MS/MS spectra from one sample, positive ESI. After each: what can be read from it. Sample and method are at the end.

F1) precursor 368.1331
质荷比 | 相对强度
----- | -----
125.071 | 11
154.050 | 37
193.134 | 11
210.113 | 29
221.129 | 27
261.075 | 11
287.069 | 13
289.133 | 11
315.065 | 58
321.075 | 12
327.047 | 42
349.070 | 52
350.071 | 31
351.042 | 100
Best ion formula, uncertain: C17H22NO8+. This scan alone may not settle the call. Some main peaks are unassigned, so the spectrum may be mixed. Retention time: 3.5 min.

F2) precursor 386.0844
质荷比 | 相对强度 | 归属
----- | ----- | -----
299.139 | 4 | 
327.047 | 11 | C15H12NaO7+ (C2H5NO lost)
328.051 | 1 | 
345.057 | 100 | C15H14NaO8+ (C2H3N lost)
346.061 | 11 | 
Best ion formula, uncertain: C17H17NNaO8+. This ion alone may not settle the call. Estimated probability 0.50. Retention time: 3.5 min.

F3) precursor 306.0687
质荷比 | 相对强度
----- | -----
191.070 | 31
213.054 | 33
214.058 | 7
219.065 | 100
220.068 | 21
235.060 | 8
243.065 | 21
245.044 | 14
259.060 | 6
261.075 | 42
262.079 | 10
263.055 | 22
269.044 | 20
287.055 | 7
C15H13O7+; most likely C15H12O7 as [M+H]+. No structure assigned. What was isolated is the M+1 isotope of that ion. Estimated probability 0.83. Retention time: 3.5 min.

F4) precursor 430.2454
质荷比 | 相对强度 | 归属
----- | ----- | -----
81.070 | 8 | C6H9+
84.081 | 7 | C5H10N+ tetrahydropyridinium (piperidine type)
102.091 | 7 | C5H12NO+
115.039 | 10 | C5H7O3+ (piece *C(=O)CCC(=O)OC)
123.117 | 24 | C9H15+
137.060 | 5 | C8H9O2+
152.070 | 5 | C8H10NO2+
159.065 | 22 | C7H11O4+ (piece *CCOC(=O)CCC(=O)OC)
196.097 | 8 | C10H14NO3+
216.123 | 100 | C10H18NO4+
217.126 | 6 | 
340.190 | 5 | C21H26NO3+ (H10O5 lost)
367.128 | 5 | 
430.243 | 37 | precursor
[M+H]+ of C21H35NO8, probably COC(=O)CCC(=O)OCCN1C(C)(C)CC(OC(=O)CCC(=O)OC)CC1(C)C. Estimated probability 0.76. Retention time: 3.5 min.
Candidates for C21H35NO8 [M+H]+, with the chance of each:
COC(=O)CCC(=O)OCCN1C(C)(C)CC(OC(=O)CCC(=O)OC)CC1(C)C, p=0.76
other, p=0.24

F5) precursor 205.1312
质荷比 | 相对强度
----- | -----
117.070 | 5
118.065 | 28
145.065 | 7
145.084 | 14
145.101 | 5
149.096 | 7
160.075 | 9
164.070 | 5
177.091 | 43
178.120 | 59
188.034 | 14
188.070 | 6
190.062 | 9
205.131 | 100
Best ion formula, uncertain: C10H18N2NaO+. This scan alone may not settle the call. Retention time: 3.5 min.

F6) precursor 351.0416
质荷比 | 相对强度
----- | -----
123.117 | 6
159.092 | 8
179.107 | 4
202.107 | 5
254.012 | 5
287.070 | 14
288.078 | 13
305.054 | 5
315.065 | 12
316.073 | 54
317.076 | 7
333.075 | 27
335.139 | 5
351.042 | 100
Precursor loses HCl to 315.065. Fragments with one fitting formula: 123.117 C9H15+. Retention time: 3.5 min.

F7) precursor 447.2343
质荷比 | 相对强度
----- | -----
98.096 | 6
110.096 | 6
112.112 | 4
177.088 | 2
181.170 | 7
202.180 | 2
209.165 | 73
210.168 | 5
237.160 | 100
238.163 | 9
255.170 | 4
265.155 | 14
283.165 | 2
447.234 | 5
Fragments with one fitting formula: 110.096 C7H12N+, 98.096 C6H12N+. Retention time: 3.5 min.

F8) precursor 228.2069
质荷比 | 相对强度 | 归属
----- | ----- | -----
67.054 | 11 | C5H7+ (C7H19N3O lost)
72.081 | 100 | C4H10N+ (C8H16N2O lost)
81.070 | 16 | C6H9+ (C6H17N3O lost)
86.096 | 18 | C5H12N+ (C7H14N2O lost)
95.086 | 11 | C7H11+ (C5H15N3O lost)
109.101 | 22 | C8H13+ (C4H13N3O lost)
156.138 | 71 | C9H18NO+ (C3H8N2 lost)
182.063 | 11 | 
183.149 | 76 | C10H19N2O+ (C2H7N lost)
193.123 | 14 | 
200.047 | 11 | 
201.055 | 17 | 
210.112 | 15 | 
210.149 | 13 | 
Composition C12H26N3O+; not identified further. This scan alone may not settle the call. Estimated probability 0.94. Retention time: 3.5 min.

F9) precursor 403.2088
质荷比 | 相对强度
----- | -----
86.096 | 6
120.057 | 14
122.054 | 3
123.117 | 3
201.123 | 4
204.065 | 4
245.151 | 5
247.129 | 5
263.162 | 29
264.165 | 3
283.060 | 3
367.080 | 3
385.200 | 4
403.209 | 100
Fragments with one fitting formula: 123.117 C9H15+, 86.096 C5H12N+. Often a marker: 86.096 (leucine or isoleucine immonium); isomers are possible. Retention time: 3.6 min.

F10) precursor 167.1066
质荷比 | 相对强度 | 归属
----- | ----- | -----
79.054 | 68 | C6H7+ (C4H8O2 lost)
81.070 | 28 | C6H9+ (C4H6O2 lost)
84.960 | 32 | 
93.070 | 54 | C7H9+ (C3H6O2 lost)
97.065 | 29 | C6H9O+ (C4H6O lost)
107.085 | 53 | C8H11+ (C2H4O2 lost)
111.044 | 27 | C6H7O2+ (C4H8 lost)
121.065 | 16 | C8H9O+ (C2H6O lost)
121.101 | 100 | C9H13+ (CH2O2 lost)
123.080 | 17 | C8H11O+ (C2H4O lost)
125.060 | 79 | C7H9O2+ (C3H6 lost)
149.060 | 94 | 
149.096 | 45 | C10H13O+ (H2O lost)
167.106 | 99 | precursor
C10H15O2+; most likely C10H14O2 as [M+H]+. No structure assigned. Estimated probability 0.78. Retention time: 3.6 min.

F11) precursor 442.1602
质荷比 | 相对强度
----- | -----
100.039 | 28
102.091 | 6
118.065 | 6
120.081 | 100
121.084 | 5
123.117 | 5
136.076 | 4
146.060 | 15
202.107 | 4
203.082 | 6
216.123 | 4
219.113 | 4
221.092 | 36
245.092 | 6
Candidate ion formulas, none certain: C22H24N3O7+ (score 0.81, explains 94%). If right, neutral C22H23N3O7, [M+H]+. Under C22H24N3O7+: main product ions: 245.092 C13H13N2O3+, 221.092 C11H13N2O3+, 219.113 C12H15N2O2+, 216.123 C10H18NO4+, 203.082 C11H11N2O2+, 202.107 C9H16NO4+, 146.060 C9H8NO+, 123.117 C9H15+, 120.081 C8H10N+, 118.065 C8H8N+, 102.091 C5H12NO+, 100.039 C4H6NO2+. Retention time: 3.6 min.

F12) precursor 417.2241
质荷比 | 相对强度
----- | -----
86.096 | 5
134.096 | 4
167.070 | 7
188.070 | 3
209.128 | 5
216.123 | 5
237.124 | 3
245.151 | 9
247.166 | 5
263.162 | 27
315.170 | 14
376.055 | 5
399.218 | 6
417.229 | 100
Fragments with one fitting formula: 134.096 C9H12N+, 86.096 C5H12N+. Often a marker: 86.096 (leucine or isoleucine immonium); isomers are possible. Retention time: 3.6 min.

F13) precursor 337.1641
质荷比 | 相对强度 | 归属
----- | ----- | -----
87.044 | 33 | C4H7O2+
119.085 | 40 | C9H11+
133.101 | 33 | C10H13+
161.096 | 87 | C11H13O+ (C7H12O5 lost)
177.127 | 34 | C12H17O+ (C6H8O5 lost)
179.106 | 89 | C11H15O2+ (C7H10O4 lost)
231.065 | 42 | 
241.122 | 34 | C16H17O2+ (C2H8O4 lost)
255.138 | 48 | C17H19O2+ (CH6O4 lost)
283.133 | 62 | C18H19O3+ (3 H2O lost)
301.143 | 68 | C18H21O4+ (2 H2O lost)
303.050 | 100 | 
319.154 | 49 | C18H23O5+ (H2O lost)
337.163 | 39 | precursor
C18H25O6+; most likely C18H24O6 as [M+H]+. No structure assigned. Estimated probability 0.80. Retention time: 3.6 min.

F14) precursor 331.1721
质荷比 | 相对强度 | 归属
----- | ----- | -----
120.057 | 5 | 
123.117 | 5 | 
163.072 | 100 | C6H7N6+ (C6H16O5 lost)
165.088 | 5 | C6H9N6+ (C6H14O5 lost)
177.088 | 51 | C7H9N6+ (C5H14O5 lost)
193.083 | 23 | 
207.099 | 37 | 
211.094 | 4 | C7H11N6O2+ (C5H12O3 lost)
223.094 | 13 | 
225.109 | 5 | C8H13N6O2+ (C4H10O3 lost)
239.125 | 12 | C9H15N6O2+ (C3H8O3 lost)
241.104 | 4 | C8H13N6O3+ (C4H10O2 lost)
255.120 | 4 | C9H15N6O3+ (C3H8O2 lost)
313.118 | 4 | 
Best ion formula, uncertain: C12H23N6O5+. Estimated probability 0.78. Retention time: 3.6 min.
Candidates, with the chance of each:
COCN(COC)c1nc(NC=O)nc(N(COC)COC)n1 as [M+H]+, p=0.08
COCN(CO)c1nc(N(CO)COC)nc(N(CO)COC)n1 as [M+H-H2O]+, p=0.06
COCN(CO)c1nc(N(CO)CO)nc(N(COC)COC)n1 as [M+H-H2O]+, p=0.03
other, p=0.83

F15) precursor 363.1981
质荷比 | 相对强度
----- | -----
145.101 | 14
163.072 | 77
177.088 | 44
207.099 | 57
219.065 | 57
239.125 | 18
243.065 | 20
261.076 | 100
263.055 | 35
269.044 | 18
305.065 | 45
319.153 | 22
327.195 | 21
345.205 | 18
Best ion formula, uncertain: C13H27N6O6+. Some main peaks are unassigned, so the spectrum may be mixed. Retention time: 3.6 min.

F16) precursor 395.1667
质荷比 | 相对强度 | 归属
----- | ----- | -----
81.070 | 11 | C6H9+
109.101 | 11 | C8H13+
120.057 | 12 | C8H8O+•
123.044 | 17 | C7H7O2+
123.117 | 11 | C9H15+
125.021 | 20 | C4H6NaO3+
210.056 | 13 | 
241.122 | 12 | C16H17O2+ (C2H11NaO6 lost)
253.119 | 11 | 
275.125 | 87 | C14H20NaO4+ (C4H8O4 lost)
341.174 | 12 | 
359.146 | 100 | 
377.157 | 28 | C18H26NaO7+ (H2O lost)
395.168 | 41 | precursor
C18H28NaO8+; most likely C18H28O8 as [M+Na]+. No structure assigned. Estimated probability 0.76. Retention time: 3.6 min.

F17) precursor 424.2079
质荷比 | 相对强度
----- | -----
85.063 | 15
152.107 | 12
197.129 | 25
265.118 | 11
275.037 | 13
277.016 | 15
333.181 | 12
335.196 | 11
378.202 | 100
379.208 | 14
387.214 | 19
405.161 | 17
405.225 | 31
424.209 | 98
Precursor loses CH2O2 to 378.202. Fragments with one fitting formula: 152.107 C9H14NO+. Retention time: 3.6 min.

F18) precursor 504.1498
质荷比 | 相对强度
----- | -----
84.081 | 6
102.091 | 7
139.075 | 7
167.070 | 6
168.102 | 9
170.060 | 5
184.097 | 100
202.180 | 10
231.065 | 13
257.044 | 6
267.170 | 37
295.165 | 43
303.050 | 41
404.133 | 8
Fragments with one fitting formula: 102.091 C5H12NO+, 84.081 C5H10N+. Retention time: 3.6 min.

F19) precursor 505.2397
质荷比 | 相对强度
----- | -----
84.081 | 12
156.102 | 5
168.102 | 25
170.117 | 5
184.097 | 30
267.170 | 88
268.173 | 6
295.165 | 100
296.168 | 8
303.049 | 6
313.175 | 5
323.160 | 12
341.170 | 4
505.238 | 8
Candidate ion formulas, none certain: C23H41N2O6S2+ (score 0.30, explains 91%). Fragments with one fitting formula: 84.081 C5H10N+. Retention time: 3.6 min.

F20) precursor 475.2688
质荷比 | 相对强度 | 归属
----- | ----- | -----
116.104 | 9 | 
149.093 | 8 | 
260.149 | 13 | 
307.169 | 8 | 
325.179 | 18 | C21H25O3+ (C6H14O4 lost)
343.190 | 14 | C21H27O4+ (C6H12O3 lost)
371.185 | 8 | C22H27O5+ (C5H12O2 lost)
378.051 | 7 | 
403.226 | 12 | C27H31O3+ (H8O4 lost)
421.237 | 35 | C27H33O4+ (3 H2O lost)
439.247 | 100 | C27H35O5+ (2 H2O lost)
440.251 | 18 | 
457.258 | 32 | C27H37O6+ (H2O lost)
475.270 | 46 | precursor
Best ion formula, uncertain: C27H39O7+. Estimated probability 0.89. Retention time: 3.7 min.

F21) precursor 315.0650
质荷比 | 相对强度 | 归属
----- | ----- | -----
177.088 | 2 | 
207.099 | 1 | 
253.097 | 1 | 
259.075 | 6 | C18H11O2+ (C2O2 lost)
287.070 | 65 | C19H11O3+ (CO lost)
288.074 | 8 | 
299.070 | 1 | 
315.065 | 100 | precursor
Best ion formula, uncertain: C20H11O4+. Estimated probability 0.67. Retention time: 3.7 min.
Candidates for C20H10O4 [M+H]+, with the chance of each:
6-(5,8-dioxonaphthalen-2-yl)naphthalene-1,4-dione, O=C1C=CC(=O)c2cc(-c3ccc4c(c3)C(=O)C=CC4=O)ccc21, p=0.25
O=C1C=CC(=O)c2c1cccc2-c1cccc2c1C(=O)C=CC2=O (in silico), p=0.05
O=C1C=CC(=O)c2cc(-c3cccc4c3C(=O)C=CC4=O)ccc21, p=0.03
other, p=0.67

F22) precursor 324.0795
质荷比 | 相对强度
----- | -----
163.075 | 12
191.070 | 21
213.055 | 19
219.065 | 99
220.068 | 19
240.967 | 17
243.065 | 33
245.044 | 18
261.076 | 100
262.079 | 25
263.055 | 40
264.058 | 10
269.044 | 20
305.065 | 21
Probably not a sample metabolite as such: calcium adduct ion, CaC10H22NO6S+. Estimated probability 0.68. Retention time: 3.7 min.

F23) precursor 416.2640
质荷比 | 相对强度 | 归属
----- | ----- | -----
99.044 | 22 | C5H7O2+
145.101 | 27 | C11H13+
159.117 | 45 | C12H15+
187.148 | 49 | C14H19+
201.164 | 50 | C15H21+
205.159 | 23 | C14H21O+
219.174 | 22 | C15H23O+ (C6H15NO6 lost)
225.160 | 16 | 
229.158 | 26 | 
247.169 | 57 | 
309.185 | 23 | 
327.195 | 37 | C21H27O3+ (H11NO4 lost)
345.206 | 100 | C21H29O4+ (H9NO3 lost)
363.216 | 52 | C21H31O5+ (2 H2O + NH3 lost)
C21H38NO7+; most likely C21H34O7 as [M+NH4]+. No structure assigned. Estimated probability 0.89. Retention time: 3.7 min.

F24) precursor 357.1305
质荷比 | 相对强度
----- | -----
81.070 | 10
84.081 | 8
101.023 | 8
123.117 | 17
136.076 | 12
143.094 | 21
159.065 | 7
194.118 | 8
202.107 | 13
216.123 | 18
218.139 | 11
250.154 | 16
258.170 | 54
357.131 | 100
Fragments with one fitting formula: 159.065 C7H11O4+, 136.076 C8H10NO+, 123.117 C9H15+, 101.023 C4H5O3+, 84.081 C5H10N+, 81.070 C6H9+. Often a marker: 136.076 (tyrosine immonium); isomers are possible. Retention time: 3.7 min.

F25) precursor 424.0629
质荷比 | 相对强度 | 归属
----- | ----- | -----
86.060 | 7 | C4H8NO+
107.049 | 50 | C7H7O+
136.076 | 98 | C8H10NO+
214.994 | 79 | 
242.989 | 6 | 
272.068 | 8 | 
290.026 | 18 | C9H12N3O4S2+ (C8H6O2 lost)
300.010 | 15 | C10H10N3O4S2+ (C7H8O2 lost)
350.062 | 23 | C15H16N3O3S2+ (C2H2O3 lost)
378.057 | 25 | C16H16N3O4S2+ (CH2O2 lost)
396.068 | 100 | C16H18N3O5S2+ (CO lost)
397.070 | 14 | 
406.052 | 9 | C17H16N3O5S2+ (H2O lost)
424.063 | 53 | precursor
C17H18N3O6S2+; most likely C17H17N3O6S2 as [M+H]+. No structure assigned. Estimated probability 0.90. Retention time: 3.7 min.

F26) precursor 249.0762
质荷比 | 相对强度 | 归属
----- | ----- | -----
121.028 | 5 | C7H5O2+ (C6H8O3 lost)
161.060 | 6 | C10H9O2+ (C3H4O3 lost)
175.075 | 6 | C11H11O2+ (C2H2O3 lost)
185.046 | 6 | 
189.091 | 6 | 
191.070 | 53 | C11H11O3+ (C2H2O2 lost)
192.074 | 5 | 
203.070 | 4 | C12H11O3+ (CH2O2 lost)
205.086 | 56 | C12H13O3+ (CO2 lost)
217.049 | 6 | C12H9O4+ (CH4O lost)
231.065 | 6 | C13H11O4+ (H2O lost)
231.102 | 7 | 
231.138 | 6 | 
249.076 | 100 | precursor
C13H13O5+; most likely C13H12O5 as [M+H]+. No structure assigned. Estimated probability 0.84. Retention time: 3.7 min.

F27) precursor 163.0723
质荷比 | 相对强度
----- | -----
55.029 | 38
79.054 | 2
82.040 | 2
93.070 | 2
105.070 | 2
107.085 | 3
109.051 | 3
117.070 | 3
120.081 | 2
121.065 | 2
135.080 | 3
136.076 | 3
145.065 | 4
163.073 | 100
Candidate ion formulas, none certain: C6H7N6+ (score 0.53, explains 35%). If right, neutral C6H6N6, [M+H]+. Under C6H7N6+: main product ions: 109.051 C4H5N4+, 82.040 C3H4N3+, 55.029 C2H3N2+. Retention time: 3.7 min.

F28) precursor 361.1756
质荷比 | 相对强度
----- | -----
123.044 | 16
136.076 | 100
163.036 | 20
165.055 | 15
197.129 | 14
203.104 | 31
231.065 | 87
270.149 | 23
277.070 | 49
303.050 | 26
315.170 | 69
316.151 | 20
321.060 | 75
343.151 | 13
Precursor loses CH2O2 to 315.170. Fragments with one fitting formula: 136.076 C8H10NO+, 123.044 C7H7O2+. Often a marker: 136.076 (tyrosine immonium); isomers are possible. Retention time: 3.7 min.

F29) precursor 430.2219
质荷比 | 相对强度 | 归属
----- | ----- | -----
121.065 | 28 | C8H9O+
136.076 | 15 | C8H10NO+
148.076 | 18 | C9H10NO+
159.117 | 100 | C12H15+
162.055 | 50 | C9H8NO2+
164.070 | 57 | C9H10NO2+
190.086 | 67 | C11H12NO2+
208.097 | 59 | C11H14NO3+
298.180 | 98 | C19H24NO2+ (C5H8O4 lost)
299.183 | 12 | 
312.196 | 24 | C20H26NO2+ (C4H6O4 lost)
340.190 | 84 | C21H26NO3+ (C3H6O3 lost)
341.194 | 13 | 
368.186 | 28 | C22H26NO4+ (C2H6O2 lost)
C24H32NO6+; most likely C24H31NO6 as [M+H]+. No structure assigned. Estimated probability 0.80. Retention time: 3.7 min.

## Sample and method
Sample origin: Alternaria
MS platform: Q Exactive
Study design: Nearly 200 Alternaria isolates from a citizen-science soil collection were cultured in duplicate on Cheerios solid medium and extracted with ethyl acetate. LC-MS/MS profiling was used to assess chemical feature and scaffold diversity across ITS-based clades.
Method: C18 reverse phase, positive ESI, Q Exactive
Extract: ethyl acetate
Material: fungal culture extract
Time: 3 weeks
Data set: Chemical and Genetic Fungal Diversity
Repository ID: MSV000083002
